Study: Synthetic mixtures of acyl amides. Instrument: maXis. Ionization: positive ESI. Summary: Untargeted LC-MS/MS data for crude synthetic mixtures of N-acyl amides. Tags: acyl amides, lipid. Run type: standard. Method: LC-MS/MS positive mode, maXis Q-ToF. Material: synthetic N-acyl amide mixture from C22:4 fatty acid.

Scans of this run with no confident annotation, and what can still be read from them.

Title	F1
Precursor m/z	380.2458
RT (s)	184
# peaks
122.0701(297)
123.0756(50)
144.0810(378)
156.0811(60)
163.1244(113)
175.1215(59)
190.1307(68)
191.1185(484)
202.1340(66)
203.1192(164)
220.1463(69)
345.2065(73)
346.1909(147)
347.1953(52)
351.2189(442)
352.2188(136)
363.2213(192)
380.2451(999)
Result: Small ions: 156.0811 C11H10N+, 144.0810 C10H10N+. Ranked ion formulas (unconfirmed): C20H35N3O2P+ (score 0.09, explains 58%).

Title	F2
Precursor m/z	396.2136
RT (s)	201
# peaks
95.0626(59)
107.0598(52) (C6H7N2+)
135.0588(57)
137.0710(74) (C7H9N2O+)
152.0820(968) (C7H10N3O+)
153.0647(62)
153.0830(88)
156.0779(61) (C6H10N3O2+)
166.0604(90)
180.0778(106) (C8H10N3O2+)
181.0853(55)
198.0882(999) (C8H12N3O3+)
314.1859(114) (C18H24N3O2+)
332.1971(124) (C18H26N3O3+)
350.2120(233)
351.2114(58)
380.2170(53)
396.2122(92) (precursor)
Result: Ion formula probably C19H30N3O6+.

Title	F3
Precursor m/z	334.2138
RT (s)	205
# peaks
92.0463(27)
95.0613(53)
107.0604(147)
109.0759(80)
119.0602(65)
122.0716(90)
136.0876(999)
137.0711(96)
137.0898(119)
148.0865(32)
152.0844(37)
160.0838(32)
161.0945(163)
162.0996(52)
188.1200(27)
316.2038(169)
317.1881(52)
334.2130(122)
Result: Precursor loses H2O to 316.2038. Ranked ion formulas (unconfirmed): C18H28N3O3+ (score 0.89, explains 79%). The first would be C18H27N3O3 as [M+H]+. Assuming C18H28N3O3+: fragments: 317.1881 C18H25N2O3+, 316.2038 C18H26N3O2+, 137.0711 C7H9N2O+, 136.0876 C7H10N3+, 122.0716 C6H8N3+, 119.0602 C7H7N2+, 109.0759 C6H9N2+, 107.0604 C6H7N2+, 95.0613 C5H7N2+.
